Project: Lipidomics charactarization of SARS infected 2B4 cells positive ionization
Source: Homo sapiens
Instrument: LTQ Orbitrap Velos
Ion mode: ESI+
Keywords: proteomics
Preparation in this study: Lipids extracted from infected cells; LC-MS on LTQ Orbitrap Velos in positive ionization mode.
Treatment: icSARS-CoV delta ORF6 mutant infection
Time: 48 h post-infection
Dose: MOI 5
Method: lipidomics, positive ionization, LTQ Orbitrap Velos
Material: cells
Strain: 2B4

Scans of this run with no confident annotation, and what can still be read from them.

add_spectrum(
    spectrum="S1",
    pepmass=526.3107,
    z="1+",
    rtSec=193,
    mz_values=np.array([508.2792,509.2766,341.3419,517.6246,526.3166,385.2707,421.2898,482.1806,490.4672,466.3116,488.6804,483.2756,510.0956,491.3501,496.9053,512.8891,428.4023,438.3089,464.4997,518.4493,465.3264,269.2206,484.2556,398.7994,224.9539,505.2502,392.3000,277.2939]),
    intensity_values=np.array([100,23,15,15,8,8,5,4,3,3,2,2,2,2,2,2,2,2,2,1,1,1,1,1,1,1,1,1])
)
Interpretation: Formula candidates: C31H44NO6+ 0.08.

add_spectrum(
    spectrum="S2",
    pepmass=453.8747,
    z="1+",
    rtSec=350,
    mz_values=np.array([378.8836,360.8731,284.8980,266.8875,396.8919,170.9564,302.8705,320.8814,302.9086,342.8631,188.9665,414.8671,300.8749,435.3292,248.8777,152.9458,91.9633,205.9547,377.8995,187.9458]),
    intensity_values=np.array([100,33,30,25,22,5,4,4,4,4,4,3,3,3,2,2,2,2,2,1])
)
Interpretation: Likely inorganic or metal-containing ion. Estimated probability 0.80.

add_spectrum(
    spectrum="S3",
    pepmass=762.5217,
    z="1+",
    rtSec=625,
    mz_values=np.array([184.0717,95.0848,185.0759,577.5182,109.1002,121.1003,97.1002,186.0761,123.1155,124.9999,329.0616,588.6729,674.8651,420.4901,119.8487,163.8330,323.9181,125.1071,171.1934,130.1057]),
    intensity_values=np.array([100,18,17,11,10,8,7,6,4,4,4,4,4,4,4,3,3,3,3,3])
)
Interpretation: Lipid PS 34:1 (C40H76NO10P, [M+H]+); chains and positions are not fixed. A better scan would help confirm this. Estimated probability 0.92.

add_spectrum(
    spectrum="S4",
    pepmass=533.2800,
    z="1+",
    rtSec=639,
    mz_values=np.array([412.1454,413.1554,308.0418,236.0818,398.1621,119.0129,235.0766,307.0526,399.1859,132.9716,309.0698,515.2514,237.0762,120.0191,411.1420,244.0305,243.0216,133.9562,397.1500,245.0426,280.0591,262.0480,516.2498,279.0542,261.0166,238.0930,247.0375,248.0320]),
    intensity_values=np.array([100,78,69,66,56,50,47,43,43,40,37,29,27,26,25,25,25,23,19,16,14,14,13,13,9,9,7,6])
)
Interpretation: No confident match or formula.

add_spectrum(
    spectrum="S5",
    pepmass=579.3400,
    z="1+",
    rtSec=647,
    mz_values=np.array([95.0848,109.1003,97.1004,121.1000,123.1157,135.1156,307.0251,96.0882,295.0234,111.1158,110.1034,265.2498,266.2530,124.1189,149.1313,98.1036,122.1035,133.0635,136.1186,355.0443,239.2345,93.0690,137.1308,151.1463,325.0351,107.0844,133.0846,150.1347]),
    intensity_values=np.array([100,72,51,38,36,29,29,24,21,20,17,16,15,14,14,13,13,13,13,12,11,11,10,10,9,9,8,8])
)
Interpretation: Low-mass fragments fit 123.1157 C9H15+, 121.1000 C9H13+, 109.1003 C8H13+, 97.1004 C7H13+, 95.0848 C7H11+.

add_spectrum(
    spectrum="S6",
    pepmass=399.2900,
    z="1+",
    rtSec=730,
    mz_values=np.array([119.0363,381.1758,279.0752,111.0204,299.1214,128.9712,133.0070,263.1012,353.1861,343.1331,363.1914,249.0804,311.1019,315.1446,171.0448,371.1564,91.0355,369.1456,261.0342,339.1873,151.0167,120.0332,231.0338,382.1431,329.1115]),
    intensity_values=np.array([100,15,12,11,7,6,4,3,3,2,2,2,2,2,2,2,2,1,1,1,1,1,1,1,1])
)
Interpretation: Ion formula probably C22H40NO5+. The selected precursor is its M+1 isotope peak. Estimated probability 0.61.

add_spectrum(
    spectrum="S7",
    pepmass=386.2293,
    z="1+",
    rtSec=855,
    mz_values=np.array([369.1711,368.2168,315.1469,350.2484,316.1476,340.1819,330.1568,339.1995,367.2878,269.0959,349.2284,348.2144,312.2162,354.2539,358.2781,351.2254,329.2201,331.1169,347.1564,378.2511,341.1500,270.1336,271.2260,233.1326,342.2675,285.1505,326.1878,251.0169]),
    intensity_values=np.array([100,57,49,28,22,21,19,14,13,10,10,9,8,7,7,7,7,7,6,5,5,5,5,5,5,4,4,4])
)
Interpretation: Ion formula probably C23H32NO4+. A better scan would help confirm this. Some main peaks are unassigned, so the spectrum may be mixed.

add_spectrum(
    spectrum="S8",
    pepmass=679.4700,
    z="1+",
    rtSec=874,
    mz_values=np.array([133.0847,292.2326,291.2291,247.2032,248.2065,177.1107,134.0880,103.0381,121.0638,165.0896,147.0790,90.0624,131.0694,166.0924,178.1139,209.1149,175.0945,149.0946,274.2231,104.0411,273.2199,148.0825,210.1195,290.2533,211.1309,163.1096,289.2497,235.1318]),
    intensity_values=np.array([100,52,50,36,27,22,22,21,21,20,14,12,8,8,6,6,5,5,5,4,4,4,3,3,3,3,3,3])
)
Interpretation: Low-mass fragments fit 131.0694 C6H11O3+, 121.0638 C8H9O+, 103.0381 C4H7O3+.
